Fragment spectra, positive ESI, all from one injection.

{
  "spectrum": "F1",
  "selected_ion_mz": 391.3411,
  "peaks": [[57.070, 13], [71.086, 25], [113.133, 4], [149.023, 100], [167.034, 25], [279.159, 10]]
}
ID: Ion formula probably C22H47O5+. The spectrum may be mixed. Retention 327 s. Collision energy 21.

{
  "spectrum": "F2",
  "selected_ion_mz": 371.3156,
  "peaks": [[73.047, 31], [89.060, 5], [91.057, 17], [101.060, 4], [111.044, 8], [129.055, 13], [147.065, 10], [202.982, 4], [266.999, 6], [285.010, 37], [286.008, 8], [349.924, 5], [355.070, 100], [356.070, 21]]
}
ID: Reads as siloxane background ion. Confidence 0.95. The spectrum may be mixed. Retention 327 s. Collision energy 21.

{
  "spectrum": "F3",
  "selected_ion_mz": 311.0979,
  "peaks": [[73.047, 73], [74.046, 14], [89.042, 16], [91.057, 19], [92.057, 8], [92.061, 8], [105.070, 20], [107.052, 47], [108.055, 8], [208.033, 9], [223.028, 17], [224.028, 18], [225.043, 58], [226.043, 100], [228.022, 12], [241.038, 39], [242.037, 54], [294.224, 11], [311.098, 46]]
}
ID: Reads as siloxane background ion. This scan alone may not settle the call. Confidence 0.93. Retention 327 s. Collision energy 21.

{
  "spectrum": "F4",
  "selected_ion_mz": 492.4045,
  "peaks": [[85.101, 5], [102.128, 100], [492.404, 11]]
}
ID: Tentatively CCCCCCNC(=O)CCC(C)C1CCC2C3C(O)CC4CC(O)CCC4(C)C3CC(O)C12C or a related isomer (C30H53NO4, [M+H]+). Confidence 0.62. Retention 328 s. Collision energy 21.
Candidates for C30H53NO4 [M+H]+, with the chance of each: CCCCCCNC(=O)CCC(C)C1CCC2C3C(O)CC4CC(O)CCC4(C)C3CC(O)C12C, p=0.24 | CCCCCCNC(=O)CCC(C)C1CCC2C3C(O)C(O)C4CC(O)CCC4(C)C3CCC12C (in silico), p=0.04 | none of these, p=0.72
Peaks: 85.101 C6H13+ | 102.128 C6H16N+ | 492.404 C30H54NO4+ precursor

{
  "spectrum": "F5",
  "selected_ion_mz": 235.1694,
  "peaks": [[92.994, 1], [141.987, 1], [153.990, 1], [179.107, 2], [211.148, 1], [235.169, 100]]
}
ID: Ion formula C15H23O2+; adduct and structure open. This scan alone may not settle the call. Retention 329 s. Collision energy 21.

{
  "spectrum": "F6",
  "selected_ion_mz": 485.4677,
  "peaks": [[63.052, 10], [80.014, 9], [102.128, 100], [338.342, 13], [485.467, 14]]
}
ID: Ion formula probably C29H61N2O3+. Confidence 0.51. Retention 329 s. Collision energy 21.
Peaks: 80.014 C4H2NO+ | 102.128 C6H16N+ | 338.342 C22H44NO+ | 485.467 C29H61N2O3+ precursor

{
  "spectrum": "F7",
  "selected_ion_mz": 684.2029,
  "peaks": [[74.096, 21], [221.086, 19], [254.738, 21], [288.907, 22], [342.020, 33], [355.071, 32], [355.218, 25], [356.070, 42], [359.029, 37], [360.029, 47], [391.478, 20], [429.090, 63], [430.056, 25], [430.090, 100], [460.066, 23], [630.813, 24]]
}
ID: Reads as siloxane background ion. Confidence 0.95. Retention 329 s. Collision energy 21.

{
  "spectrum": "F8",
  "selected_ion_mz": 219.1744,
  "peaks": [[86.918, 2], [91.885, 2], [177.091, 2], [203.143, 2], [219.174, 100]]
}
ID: Ion C15H23O+, likely [M+H]+ of C15H22O; structure open. Retention 329 s. Collision energy 21.

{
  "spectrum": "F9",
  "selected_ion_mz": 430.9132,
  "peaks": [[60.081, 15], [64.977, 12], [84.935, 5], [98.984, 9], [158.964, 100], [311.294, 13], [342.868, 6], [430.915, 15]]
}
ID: Reads as inorganic or metal-containing ion. Confidence 0.80. The spectrum may be mixed. Retention 329 s. Collision energy 21.

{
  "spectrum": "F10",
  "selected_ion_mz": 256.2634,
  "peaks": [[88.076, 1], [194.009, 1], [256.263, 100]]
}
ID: Ion formula probably C16H34NO+. Possibly formed in the source. Retention 329 s. Collision energy 21.

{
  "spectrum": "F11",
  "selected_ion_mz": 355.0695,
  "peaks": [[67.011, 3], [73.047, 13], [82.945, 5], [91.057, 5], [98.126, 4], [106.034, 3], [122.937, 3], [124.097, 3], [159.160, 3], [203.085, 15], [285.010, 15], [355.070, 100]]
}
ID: Reads as siloxane background ion. Confidence 0.95. Retention 330 s. Collision energy 21.

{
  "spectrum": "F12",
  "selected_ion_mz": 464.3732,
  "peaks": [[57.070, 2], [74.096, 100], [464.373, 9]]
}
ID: Ion formula probably C28H50NO4+. Confidence 0.78. Retention 330 s. Collision energy 21.
Peaks: 74.096 C4H12N+ | 464.373 C28H50NO4+ precursor

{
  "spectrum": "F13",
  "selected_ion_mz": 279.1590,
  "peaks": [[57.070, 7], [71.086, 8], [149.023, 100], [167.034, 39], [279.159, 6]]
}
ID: [M+H]+ of C16H22O4; best candidate, uncertain: MEHP, CCCCC(CC)COC(=O)c1ccccc1C(=O)O. Class: Benzene and substituted derivatives. Confidence 0.67. Retention 330 s. Collision energy 21.
Candidates for C16H22O4 [M+H]+, with the chance of each: MEHP, CCCCC(CC)COC(=O)c1ccccc1C(=O)O, p=0.67 | Octyl hydrogen phthalate, CCCCCCCCOC(=O)c1ccccc1C(=O)O, p=0.04 | none of these, p=0.29
Peaks: 57.070 C4H9+ | 71.086 C5H11+ | 149.023 C8H5O3+ | 167.034 C8H7O4+ | 279.159 C16H23O4+ precursor

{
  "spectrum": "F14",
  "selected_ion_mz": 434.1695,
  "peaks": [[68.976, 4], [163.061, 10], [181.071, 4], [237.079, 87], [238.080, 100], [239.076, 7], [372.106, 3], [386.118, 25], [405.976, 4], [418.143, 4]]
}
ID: Ranked ion formulas (unconfirmed): C18H33N3O3PS2+ (score 0.09, explains 73%). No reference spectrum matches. Retention 331 s. Collision energy 21.

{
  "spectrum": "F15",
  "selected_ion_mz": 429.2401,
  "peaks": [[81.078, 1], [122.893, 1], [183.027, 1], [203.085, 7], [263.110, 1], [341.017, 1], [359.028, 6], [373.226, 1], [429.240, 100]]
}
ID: Reads as siloxane background ion. This scan alone may not settle the call. Confidence 0.93. Retention 332 s. Collision energy 21.

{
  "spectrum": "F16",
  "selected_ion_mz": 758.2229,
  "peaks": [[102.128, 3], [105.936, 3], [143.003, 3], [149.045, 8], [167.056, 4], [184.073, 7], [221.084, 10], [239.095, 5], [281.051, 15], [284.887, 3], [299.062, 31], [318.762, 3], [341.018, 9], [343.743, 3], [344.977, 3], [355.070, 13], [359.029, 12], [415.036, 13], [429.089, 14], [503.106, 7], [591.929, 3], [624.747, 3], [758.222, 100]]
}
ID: No confident formula. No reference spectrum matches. Retention 332 s. Collision energy 21.

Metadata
Sample origin: Homo sapiens; human cytomegalovirus
Instrument: Thermo Orbitrap Exploris 240
Sample metadata: method: positive mode, reversed phase C18; material: cultured primary fibroblast cells; treatment: HCMV infection with phosphonoacetic acid; time: 72 hours post infection; dose: 100 ug/mL; strain: primary human foreskin fibroblasts (HFF)
Study: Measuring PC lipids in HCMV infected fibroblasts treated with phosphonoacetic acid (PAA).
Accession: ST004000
